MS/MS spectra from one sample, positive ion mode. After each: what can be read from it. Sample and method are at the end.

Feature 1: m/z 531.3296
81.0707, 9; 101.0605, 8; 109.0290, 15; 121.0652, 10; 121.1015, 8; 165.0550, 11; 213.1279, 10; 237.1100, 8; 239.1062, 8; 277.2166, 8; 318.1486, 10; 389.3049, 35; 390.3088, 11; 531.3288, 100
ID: C29H48NaO7+; most likely C29H48O7 as [M+Na]+. No structure assigned. Estimated probability 0.75. RT 768 s.
Assigned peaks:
- 81.0707 = C6H9+
- 101.0605 = C5H9O2+
- 109.0290 = C6H5O2+
- 121.0652 = C8H9O+
- 121.1015 = C9H13+
- 165.0550 = C9H9O3+
- 213.1279 = C15H17O+
- 237.1100 = C11H18NaO4+
- 239.1062 = C14H16NaO2+
- 277.2166 = C18H29O2+
- 531.3288 = C29H48NaO7+ precursor

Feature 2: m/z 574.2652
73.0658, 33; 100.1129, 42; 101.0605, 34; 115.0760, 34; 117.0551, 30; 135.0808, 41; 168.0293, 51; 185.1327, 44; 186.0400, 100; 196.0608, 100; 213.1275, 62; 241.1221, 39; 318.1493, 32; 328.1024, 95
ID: C30H40NO10+; most likely C30H39NO10 as [M+H]+. No structure assigned. Estimated probability 0.79. RT 769 s.
Assigned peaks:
- 73.0658 = C4H9O+
- 100.1129 = C6H14N+
- 101.0605 = C5H9O2+
- 115.0760 = C6H11O2+
- 117.0551 = C5H9O3+
- 135.0808 = C9H11O+
- 168.0293 = C7H6NO4+
- 185.1327 = C14H17+
- 186.0400 = C7H8NO5+
- 196.0608 = C9H10NO4+
- 213.1275 = C15H17O+
- 241.1221 = C16H17O2+
- 318.1493 = C21H20NO2+
- 328.1024 = C14H18NO8+

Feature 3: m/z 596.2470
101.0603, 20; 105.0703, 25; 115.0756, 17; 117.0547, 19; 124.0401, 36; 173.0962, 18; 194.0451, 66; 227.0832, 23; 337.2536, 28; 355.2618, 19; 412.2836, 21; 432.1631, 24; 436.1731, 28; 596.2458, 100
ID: C30H39NNaO10+; most likely C30H39NO10 as [M+Na]+. No structure assigned. This ion alone may not settle the call. Estimated probability 0.76. RT 770 s.
Assigned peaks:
- 101.0603 = C5H9O2+
- 105.0703 = C8H9+
- 115.0756 = C6H11O2+
- 117.0547 = C5H9O3+
- 124.0401 = C6H6NO2+
- 173.0962 = C12H13O+
- 194.0451 = C9H8NO4+
- 337.2536 = C24H33O+
- 432.1631 = C20H27NNaO8+
- 436.1731 = C23H27NNaO6+
- 596.2458 = C30H39NNaO10+ precursor

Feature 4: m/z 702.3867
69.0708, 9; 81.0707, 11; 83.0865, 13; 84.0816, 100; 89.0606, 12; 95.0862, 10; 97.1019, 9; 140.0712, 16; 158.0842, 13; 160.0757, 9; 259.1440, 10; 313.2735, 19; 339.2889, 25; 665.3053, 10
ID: Ion formula probably C39H52N5O7+. Estimated probability 0.51. RT 770 s.
Assigned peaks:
- 69.0708 = C5H9+
- 81.0707 = C6H9+
- 83.0865 = C6H11+
- 84.0816 = C5H10N+
- 95.0862 = C7H11+
- 97.1019 = C7H13+
- 140.0712 = C7H10NO2+
- 158.0842 = C10H10N2+•
- 160.0757 = C10H10NO+

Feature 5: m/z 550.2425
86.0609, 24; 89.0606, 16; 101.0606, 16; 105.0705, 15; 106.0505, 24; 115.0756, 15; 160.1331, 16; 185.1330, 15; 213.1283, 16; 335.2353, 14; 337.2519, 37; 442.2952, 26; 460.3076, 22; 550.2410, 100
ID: Fragments with one fitting formula: 106.0505 C3H8NO3+, 105.0705 C8H9+, 101.0606 C5H9O2+, 89.0606 C4H9O2+, 86.0609 C4H8NO+. RT 770 s.

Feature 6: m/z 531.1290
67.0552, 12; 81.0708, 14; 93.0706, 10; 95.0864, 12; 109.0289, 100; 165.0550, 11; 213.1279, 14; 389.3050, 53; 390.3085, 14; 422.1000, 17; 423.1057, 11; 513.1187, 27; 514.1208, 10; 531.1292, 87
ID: Fragments with one fitting formula: 109.0289 C6H5O2+, 95.0864 C7H11+, 93.0706 C7H9+, 81.0708 C6H9+, 67.0552 C5H7+. RT 771 s.

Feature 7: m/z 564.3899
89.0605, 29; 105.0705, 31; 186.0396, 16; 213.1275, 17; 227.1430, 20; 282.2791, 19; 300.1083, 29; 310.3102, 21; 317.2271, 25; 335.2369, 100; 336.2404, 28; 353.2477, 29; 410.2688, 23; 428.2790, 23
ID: Fragments with one fitting formula: 105.0705 C8H9+, 89.0605 C4H9O2+. RT 771 s.

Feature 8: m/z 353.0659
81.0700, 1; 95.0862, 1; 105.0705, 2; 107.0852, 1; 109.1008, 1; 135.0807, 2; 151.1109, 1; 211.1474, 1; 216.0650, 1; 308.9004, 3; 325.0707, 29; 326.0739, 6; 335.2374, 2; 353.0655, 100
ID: Fragments with one fitting formula: 105.0705 C8H9+. Candidate ion formulas, none certain: C19H13O7+ 0.60. RT 771 s.

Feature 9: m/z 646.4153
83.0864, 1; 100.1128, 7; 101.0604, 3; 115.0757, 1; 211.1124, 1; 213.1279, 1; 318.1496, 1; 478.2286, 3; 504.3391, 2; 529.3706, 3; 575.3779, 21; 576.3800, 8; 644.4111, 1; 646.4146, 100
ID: Ion formula probably C32H57N5NaO7+. This ion alone may not settle the call. Estimated probability 0.59. RT 773 s.
Assigned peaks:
- 83.0864 = C6H11+
- 100.1128 = C6H14N+
- 101.0604 = C5H9O2+
- 115.0757 = C6H11O2+
- 211.1124 = C15H15O+
- 213.1279 = C15H17O+
- 318.1496 = C21H20NO2+
- 478.2286 = C20H33N5NaO7+
- 575.3779 = C29H52N4NaO6+

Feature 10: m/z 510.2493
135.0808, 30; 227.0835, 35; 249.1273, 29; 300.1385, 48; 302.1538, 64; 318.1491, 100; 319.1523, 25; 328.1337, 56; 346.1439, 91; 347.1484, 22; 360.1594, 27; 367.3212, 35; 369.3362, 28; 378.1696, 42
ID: Fragments with one fitting formula: 135.0808 C9H11O+. RT 774 s.

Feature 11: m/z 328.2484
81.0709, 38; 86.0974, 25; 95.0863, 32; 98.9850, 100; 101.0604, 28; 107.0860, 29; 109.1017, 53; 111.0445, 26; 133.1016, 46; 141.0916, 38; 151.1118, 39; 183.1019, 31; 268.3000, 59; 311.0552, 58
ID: Ion formula probably C18H34NO4+. Estimated probability 0.84. RT 774 s.
Assigned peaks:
- 81.0709 = C6H9+
- 86.0974 = C5H12N+
- 95.0863 = C7H11+
- 101.0604 = C5H9O2+
- 107.0860 = C8H11+
- 109.1017 = C8H13+
- 111.0445 = C6H7O2+
- 133.1016 = C10H13+
- 141.0916 = C8H13O2+
- 151.1118 = C10H15O+
- 183.1019 = C10H15O3+

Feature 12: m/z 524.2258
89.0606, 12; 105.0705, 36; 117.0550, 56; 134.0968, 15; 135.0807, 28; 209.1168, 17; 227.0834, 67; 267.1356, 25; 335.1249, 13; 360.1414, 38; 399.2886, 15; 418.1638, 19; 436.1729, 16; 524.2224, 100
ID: Fragments with one fitting formula: 134.0968 C9H12N+, 117.0550 C5H9O3+, 105.0705 C8H9+, 89.0606 C4H9O2+. RT 774 s.

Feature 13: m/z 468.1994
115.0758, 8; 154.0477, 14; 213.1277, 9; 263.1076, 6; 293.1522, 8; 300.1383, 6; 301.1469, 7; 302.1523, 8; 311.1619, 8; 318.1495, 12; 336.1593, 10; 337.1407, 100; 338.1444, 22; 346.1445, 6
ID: C24H31NNaO7+; most likely C24H31NO7 as [M+Na]+. No structure assigned. Estimated probability 0.85. RT 776 s.
Assigned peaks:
- 115.0758 = C6H11O2+
- 154.0477 = C5H9NNaO3+
- 213.1277 = C15H17O+
- 263.1076 = C18H15O2+
- 293.1522 = C18H22NaO2+
- 302.1523 = C19H21NNaO+
- 311.1619 = C18H24NaO3+
- 318.1495 = C21H20NO2+
- 336.1593 = C19H23NNaO3+
- 337.1407 = C19H22NaO4+
- 346.1445 = C22H20NO3+

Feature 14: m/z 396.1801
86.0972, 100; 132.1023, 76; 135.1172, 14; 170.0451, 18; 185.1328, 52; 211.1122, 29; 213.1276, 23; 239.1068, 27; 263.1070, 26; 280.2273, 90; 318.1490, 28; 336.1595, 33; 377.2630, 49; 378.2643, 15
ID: Ion formula probably C23H26NO5+. This scan alone may not settle the call. Estimated probability 0.81. RT 778 s.
Assigned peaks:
- 86.0972 = C5H12N+
- 132.1023 = C6H14NO2+
- 135.1172 = C10H15+
- 170.0451 = C7H8NO4+
- 185.1328 = C14H17+
- 211.1122 = C15H15O+
- 213.1276 = C15H17O+
- 239.1068 = C16H15O2+
- 263.1070 = C18H15O2+
- 318.1490 = C21H20NO2+
- 336.1595 = C21H22NO3+

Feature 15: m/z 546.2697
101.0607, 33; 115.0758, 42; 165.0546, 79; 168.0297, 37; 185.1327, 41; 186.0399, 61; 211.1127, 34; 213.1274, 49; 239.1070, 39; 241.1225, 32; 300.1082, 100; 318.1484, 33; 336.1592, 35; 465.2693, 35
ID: C29H40NO9+; most likely C29H39NO9 as [M+H]+. No structure assigned. This scan alone may not settle the call. Estimated probability 0.74. RT 778 s.
Assigned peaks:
- 101.0607 = C5H9O2+
- 115.0758 = C6H11O2+
- 165.0546 = C9H9O3+
- 168.0297 = C7H6NO4+
- 185.1327 = C14H17+
- 186.0399 = C7H8NO5+
- 211.1127 = C15H15O+
- 213.1274 = C15H17O+
- 239.1070 = C16H15O2+
- 241.1225 = C16H17O2+
- 300.1082 = C13H18NO7+
- 318.1484 = C18H22O5+•
- 336.1592 = C21H22NO3+

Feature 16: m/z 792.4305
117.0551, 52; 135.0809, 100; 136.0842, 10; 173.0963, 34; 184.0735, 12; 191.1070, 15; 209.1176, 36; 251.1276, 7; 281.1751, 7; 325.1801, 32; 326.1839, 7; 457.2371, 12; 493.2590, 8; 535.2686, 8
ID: Fragments with one fitting formula: 135.0809 C9H11O+, 117.0551 C5H9O3+. RT 779 s.

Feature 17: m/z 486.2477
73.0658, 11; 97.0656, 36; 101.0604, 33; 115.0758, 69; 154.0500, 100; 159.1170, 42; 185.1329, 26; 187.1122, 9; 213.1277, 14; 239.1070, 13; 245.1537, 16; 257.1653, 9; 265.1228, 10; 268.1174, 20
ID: C27H36NO7+; most likely C27H35NO7 as [M+H]+. No structure assigned. Estimated probability 0.76. RT 779 s.
Assigned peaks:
- 73.0658 = C4H9O+
- 97.0656 = C6H9O+
- 101.0604 = C5H9O2+
- 115.0758 = C6H11O2+
- 154.0500 = C7H8NO3+
- 159.1170 = C12H15+
- 185.1329 = C14H17+
- 187.1122 = C13H15O+
- 213.1277 = C15H17O+
- 239.1070 = C16H15O2+
- 245.1537 = C16H21O2+
- 265.1228 = C18H17O2+

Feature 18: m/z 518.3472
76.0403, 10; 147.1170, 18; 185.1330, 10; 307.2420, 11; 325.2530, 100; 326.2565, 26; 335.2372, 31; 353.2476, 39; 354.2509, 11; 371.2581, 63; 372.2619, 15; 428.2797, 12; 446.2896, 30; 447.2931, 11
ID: Ion formula probably C30H48NO6+. This ion alone may not settle the call. Estimated probability 0.74. RT 779 s.
Assigned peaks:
- 76.0403 = C2H6NO2+
- 147.1170 = C11H15+
- 185.1330 = C14H17+
- 307.2420 = C23H31+
- 325.2530 = C23H33O+
- 353.2476 = C24H33O2+
- 371.2581 = C24H35O3+
- 428.2797 = C26H38NO4+

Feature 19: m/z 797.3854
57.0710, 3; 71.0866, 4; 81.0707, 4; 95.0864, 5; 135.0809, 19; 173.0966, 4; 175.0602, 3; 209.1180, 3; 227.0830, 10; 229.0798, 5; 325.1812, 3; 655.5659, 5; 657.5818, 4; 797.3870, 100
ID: Fragments with one fitting formula: 135.0809 C9H11O+, 95.0864 C7H11+, 81.0707 C6H9+. RT 779 s.

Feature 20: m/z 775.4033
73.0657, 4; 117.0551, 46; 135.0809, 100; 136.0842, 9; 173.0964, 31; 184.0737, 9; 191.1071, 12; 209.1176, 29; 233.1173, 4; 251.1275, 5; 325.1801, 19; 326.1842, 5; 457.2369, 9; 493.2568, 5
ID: Fragments with one fitting formula: 135.0809 C9H11O+, 117.0551 C5H9O3+. RT 780 s.

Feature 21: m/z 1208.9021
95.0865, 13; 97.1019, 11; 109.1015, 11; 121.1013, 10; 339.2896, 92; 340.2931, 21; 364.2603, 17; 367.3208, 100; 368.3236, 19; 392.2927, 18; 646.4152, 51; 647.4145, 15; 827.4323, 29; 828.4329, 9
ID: Fragments with one fitting formula: 121.1013 C9H13+, 109.1015 C8H13+, 97.1019 C7H13+, 95.0865 C7H11+. RT 781 s.

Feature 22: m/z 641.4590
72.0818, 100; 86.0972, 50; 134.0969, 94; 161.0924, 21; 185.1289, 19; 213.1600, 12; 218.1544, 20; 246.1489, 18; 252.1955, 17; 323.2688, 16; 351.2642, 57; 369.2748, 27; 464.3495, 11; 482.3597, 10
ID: C32H61N6O7+; most likely C32H57N5O7 as [M+NH4]+. No structure assigned. Estimated probability 0.92. RT 782 s.
Structure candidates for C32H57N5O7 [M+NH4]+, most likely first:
- emericellamide F, CCCCCCCCC(C)C1CC(=O)NCC(=O)NC(C(C)C)C(=O)NC(CC(C)C)C(=O)NC(C)C(=O)NC(C)C(=O)O1 (0.07)
- emericellamide E, CCCCCCCCCC1OC(=O)C(C)NC(=O)C(C)NC(=O)C(CC(C)C)NC(=O)C(C(C)C)NC(=O)CNC(=O)C1C (0.03)
- something else (0.90)
Assigned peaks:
- 72.0818 = C4H10N+
- 86.0972 = C5H12N+
- 134.0969 = C9H12N+
- 161.0924 = C6H13N2O3+
- 185.1289 = C9H17N2O2+
- 213.1600 = C11H21N2O2+
- 218.1544 = C14H20NO+
- 246.1489 = C15H20NO2+
- 252.1955 = C13H24N4O+•
- 323.2688 = C17H33N5O+•
- 464.3495 = C26H46N3O4+
- 482.3597 = C26H48N3O5+

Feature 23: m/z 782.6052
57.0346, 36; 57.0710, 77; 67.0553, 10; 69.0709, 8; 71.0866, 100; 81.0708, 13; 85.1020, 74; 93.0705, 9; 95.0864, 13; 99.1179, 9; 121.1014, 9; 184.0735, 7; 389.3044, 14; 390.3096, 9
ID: Ion formula probably C45H85NO7P+. Likely class: Glycerophospholipids. Estimated probability 0.78. RT 784 s.
Assigned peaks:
- 57.0346 = C3H5O+
- 57.0710 = C4H9+
- 67.0553 = C5H7+
- 69.0709 = C5H9+
- 71.0866 = C5H11+
- 81.0708 = C6H9+
- 85.1020 = C6H13+
- 93.0705 = C7H9+
- 95.0864 = C7H11+
- 99.1179 = C7H15+
- 121.1014 = C9H13+
- 184.0735 = C5H15NO4P+

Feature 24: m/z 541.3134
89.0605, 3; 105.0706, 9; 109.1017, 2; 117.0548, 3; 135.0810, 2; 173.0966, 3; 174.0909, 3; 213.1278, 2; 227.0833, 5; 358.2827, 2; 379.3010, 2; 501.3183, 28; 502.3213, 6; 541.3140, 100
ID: C30H46NaO7+; most likely C30H46O7 as [M+Na]+. No structure assigned. Estimated probability 0.78. RT 784 s.
Structure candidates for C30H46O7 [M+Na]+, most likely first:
- Cucurbitacin F, CC(C)(O)C=CC(=O)C(C)(O)C1C(O)CC2(C)C3CC=C4C(CC(O)C(O)C4(C)C)C3(C)C(=O)CC12C (0.16)
- Somalin, COC1CC(OC2CCC3(C)C(CCC4C3CCC3(C)C(C5=CC(=O)OC5)CCC43O)C2)OC(C)C1O (0.03)
- something else (0.81)
Assigned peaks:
- 105.0706 = C8H9+
- 109.1017 = C8H13+
- 117.0548 = C5H9O3+
- 135.0810 = C9H11O+
- 173.0966 = C12H13O+
- 213.1278 = C15H17O+
- 379.3010 = C27H39O+
- 541.3140 = C30H46NaO7+ precursor

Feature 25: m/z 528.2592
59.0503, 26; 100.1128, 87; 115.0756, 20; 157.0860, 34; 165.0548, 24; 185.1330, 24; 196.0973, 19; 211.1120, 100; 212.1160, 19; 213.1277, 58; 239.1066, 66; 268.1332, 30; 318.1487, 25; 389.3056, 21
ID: Ion formula probably C29H38NO8+. This ion alone may not settle the call. Estimated probability 0.68. RT 784 s.
Assigned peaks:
- 59.0503 = C3H7O+
- 100.1128 = C6H14N+
- 115.0756 = C6H11O2+
- 157.0860 = C8H13O3+
- 165.0548 = C9H9O3+
- 185.1330 = C14H17+
- 196.0973 = C10H14NO3+
- 211.1120 = C15H15O+
- 213.1277 = C15H17O+
- 239.1066 = C16H15O2+
- 268.1332 = C17H18NO2+
- 318.1487 = C21H20NO2+

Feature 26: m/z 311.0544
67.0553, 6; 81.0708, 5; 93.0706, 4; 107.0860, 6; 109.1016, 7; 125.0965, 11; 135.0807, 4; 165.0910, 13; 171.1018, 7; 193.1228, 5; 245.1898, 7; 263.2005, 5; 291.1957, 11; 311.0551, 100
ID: Ion formula probably C17H11O6+. This ion alone may not settle the call. RT 784 s.

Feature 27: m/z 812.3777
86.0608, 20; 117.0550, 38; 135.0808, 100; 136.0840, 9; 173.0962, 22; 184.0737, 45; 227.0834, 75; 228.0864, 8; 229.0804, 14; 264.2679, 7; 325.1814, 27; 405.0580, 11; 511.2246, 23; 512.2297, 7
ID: Fragments with one fitting formula: 135.0808 C9H11O+, 117.0550 C5H9O3+, 86.0608 C4H8NO+. RT 785 s.

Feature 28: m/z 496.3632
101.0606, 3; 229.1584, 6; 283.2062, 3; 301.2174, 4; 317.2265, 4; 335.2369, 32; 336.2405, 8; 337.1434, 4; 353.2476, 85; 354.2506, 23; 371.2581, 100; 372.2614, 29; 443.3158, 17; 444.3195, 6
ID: Ion formula C28H50NO6+; adduct and structure open. This ion alone may not settle the call. Much of the strong signal is not assigned to this ion. RT 786 s.

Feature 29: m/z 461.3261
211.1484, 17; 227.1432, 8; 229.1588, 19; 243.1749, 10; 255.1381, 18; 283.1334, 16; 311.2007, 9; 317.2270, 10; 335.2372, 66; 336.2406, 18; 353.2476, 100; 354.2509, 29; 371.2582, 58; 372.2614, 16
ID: Ion formula C28H45O5+; adduct and structure open. Much of the strong signal is not assigned to this ion. RT 786 s.

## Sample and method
Organism or sample type: Fusarium fujikuroi
Instrument: Q Exactive
Material: culture extract
Medium: low-nitrogen ICI medium (6 mM NH4NO3)
Treatment: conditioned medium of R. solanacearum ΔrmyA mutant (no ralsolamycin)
Project: Fusarium
Tags: Co-Culture 10% ICI 100% ICI
